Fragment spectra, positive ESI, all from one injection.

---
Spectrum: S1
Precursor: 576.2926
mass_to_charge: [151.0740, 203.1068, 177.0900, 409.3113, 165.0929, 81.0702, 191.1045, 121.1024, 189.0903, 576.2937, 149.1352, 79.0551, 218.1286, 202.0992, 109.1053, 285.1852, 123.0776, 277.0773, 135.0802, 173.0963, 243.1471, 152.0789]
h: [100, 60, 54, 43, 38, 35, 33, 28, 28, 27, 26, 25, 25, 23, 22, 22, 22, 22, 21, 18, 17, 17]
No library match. No formula scored well. It comes off at 12.9 min. Energy setting: 15.

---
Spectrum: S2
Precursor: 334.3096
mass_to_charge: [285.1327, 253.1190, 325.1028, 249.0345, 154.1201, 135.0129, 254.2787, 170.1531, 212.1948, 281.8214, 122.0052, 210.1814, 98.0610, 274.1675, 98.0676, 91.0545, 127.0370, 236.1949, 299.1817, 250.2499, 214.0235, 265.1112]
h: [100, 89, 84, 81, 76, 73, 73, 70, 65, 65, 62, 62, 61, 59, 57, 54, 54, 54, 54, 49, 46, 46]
The ion is C22H40NO+. A better scan would help confirm this. Some main peaks are unassigned, so the spectrum may be mixed. It comes off at 10.2 min. Energy setting: 15.

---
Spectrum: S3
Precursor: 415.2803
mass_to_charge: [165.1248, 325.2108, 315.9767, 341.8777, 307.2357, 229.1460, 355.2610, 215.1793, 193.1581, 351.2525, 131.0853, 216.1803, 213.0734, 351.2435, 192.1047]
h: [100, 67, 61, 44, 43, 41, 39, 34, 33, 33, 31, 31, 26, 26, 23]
Tentative composition C24H40NaO4+. A better scan would help confirm this. It comes off at 10.1 min. Energy setting: 15.

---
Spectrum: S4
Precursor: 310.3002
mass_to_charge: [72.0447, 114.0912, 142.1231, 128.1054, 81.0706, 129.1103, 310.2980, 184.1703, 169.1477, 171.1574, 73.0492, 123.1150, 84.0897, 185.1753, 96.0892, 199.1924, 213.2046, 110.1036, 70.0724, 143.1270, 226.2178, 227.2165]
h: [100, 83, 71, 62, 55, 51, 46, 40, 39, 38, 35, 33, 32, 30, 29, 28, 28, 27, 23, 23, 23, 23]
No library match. No formula scored well. It comes off at 10.0 min. Energy setting: 15.

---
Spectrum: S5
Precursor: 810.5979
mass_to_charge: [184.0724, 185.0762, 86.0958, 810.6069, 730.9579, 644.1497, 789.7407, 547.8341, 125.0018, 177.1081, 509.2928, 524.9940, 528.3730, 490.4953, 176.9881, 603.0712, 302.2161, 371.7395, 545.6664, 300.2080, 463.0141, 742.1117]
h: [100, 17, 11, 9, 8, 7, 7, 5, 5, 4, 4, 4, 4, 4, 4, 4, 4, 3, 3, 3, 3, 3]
ion: ["C5H15NO4P+", null, "C5H12N+", "C46H85NO8P+ precursor", null, null, null, null, null, null, null, null, null, null, null, null, null, null, null, null, null, null]
Likely the lipid PC 38:4 (C46H84NO8P, [M+H]+). The spectrum may be mixed. It comes off at 12.4 min. Energy setting: 15.

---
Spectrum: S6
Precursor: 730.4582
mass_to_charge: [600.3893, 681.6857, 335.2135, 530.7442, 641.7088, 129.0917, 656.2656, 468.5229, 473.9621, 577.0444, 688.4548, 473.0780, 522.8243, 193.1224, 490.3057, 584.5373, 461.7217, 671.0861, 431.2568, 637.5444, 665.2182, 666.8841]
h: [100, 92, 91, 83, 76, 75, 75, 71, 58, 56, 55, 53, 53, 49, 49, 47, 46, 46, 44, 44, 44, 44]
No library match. No formula scored well. Losses from the precursor: C2H2O to 688.4548. The spectrum may be mixed. It comes off at 11.6 min. Energy setting: 15.

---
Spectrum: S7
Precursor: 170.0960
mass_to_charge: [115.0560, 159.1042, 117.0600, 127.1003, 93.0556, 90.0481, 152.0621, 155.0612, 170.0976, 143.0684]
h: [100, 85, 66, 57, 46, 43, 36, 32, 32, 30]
The ion is C12H12N+. A better scan would help confirm this. Some main peaks are unassigned, so the spectrum may be mixed. It comes off at 12.4 min. Energy setting: 15.

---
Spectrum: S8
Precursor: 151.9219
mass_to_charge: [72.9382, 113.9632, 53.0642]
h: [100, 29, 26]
Likely inorganic or metal-containing ion. A better scan would help confirm this. It comes off at 14.6 min. Energy setting: 15.

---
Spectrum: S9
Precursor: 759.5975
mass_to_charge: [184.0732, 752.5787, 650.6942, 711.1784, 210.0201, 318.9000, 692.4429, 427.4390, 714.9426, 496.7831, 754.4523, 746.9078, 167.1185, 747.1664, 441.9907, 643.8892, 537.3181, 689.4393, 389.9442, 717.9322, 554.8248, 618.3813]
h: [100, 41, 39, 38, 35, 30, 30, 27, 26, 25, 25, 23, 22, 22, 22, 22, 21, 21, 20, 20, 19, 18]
A weak lead: PC O-34:3, C42H80NO7P, [M+NH4]+. Some main peaks are unassigned, so the spectrum may be mixed. The spectrum may be mixed. It comes off at 12.3 min. Energy setting: 15.

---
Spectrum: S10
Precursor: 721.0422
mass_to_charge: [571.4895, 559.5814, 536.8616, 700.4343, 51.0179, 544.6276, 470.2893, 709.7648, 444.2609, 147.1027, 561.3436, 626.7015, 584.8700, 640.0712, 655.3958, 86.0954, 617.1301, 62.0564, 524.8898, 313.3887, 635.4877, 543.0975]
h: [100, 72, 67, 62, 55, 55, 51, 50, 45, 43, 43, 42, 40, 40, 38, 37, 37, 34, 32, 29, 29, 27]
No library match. No formula scored well. The spectrum may be mixed. It comes off at 11.8 min. Energy setting: 15.

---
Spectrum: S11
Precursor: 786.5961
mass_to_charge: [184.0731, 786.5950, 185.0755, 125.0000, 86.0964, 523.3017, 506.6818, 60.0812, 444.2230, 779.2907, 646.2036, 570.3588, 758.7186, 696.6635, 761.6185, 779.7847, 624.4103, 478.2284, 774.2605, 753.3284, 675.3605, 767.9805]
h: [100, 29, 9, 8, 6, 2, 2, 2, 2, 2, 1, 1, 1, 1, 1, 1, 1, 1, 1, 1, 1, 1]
ion: ["C5H15NO4P+", "C44H85NO8P+ precursor", null, "C2H6O4P+", "C5H12N+", null, null, null, null, null, null, null, null, null, null, null, null, null, null, null, null, null]
The ion is C44H85NO8P+. Likely class: Glycerophospholipids. A better scan would help confirm this. The spectrum may be mixed. It comes off at 13.5 min. Energy setting: 15.

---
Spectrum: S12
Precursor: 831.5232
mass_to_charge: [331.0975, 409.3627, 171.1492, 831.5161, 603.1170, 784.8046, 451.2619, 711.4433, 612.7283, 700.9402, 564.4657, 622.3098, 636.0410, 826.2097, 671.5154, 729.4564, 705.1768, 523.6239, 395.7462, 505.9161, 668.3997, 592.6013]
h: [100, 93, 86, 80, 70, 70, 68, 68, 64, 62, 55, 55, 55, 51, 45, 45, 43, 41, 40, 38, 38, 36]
Tentative composition C46H81KO8P+. Another ion of the same compound would help confirm this. The spectrum may be mixed. It comes off at 11.8 min. Energy setting: 15.

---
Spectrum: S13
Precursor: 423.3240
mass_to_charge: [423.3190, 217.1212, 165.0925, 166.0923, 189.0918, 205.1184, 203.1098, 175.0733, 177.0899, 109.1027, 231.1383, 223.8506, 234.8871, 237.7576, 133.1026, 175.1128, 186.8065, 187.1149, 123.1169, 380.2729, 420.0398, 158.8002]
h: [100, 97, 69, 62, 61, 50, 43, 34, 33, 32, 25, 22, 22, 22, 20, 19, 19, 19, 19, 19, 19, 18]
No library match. No formula scored well. It comes off at 11.6 min. Energy setting: 15.

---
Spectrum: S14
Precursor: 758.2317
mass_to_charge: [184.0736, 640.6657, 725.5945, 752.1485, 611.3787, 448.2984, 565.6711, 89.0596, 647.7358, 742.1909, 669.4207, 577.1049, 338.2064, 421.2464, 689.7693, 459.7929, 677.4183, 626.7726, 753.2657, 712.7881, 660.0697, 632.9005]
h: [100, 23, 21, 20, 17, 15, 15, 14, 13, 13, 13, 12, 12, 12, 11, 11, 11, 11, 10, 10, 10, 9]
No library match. No formula scored well. The spectrum may be mixed. It comes off at 12.7 min. Energy setting: 15.

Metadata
Instrument: Waters SYNAPT G2-S
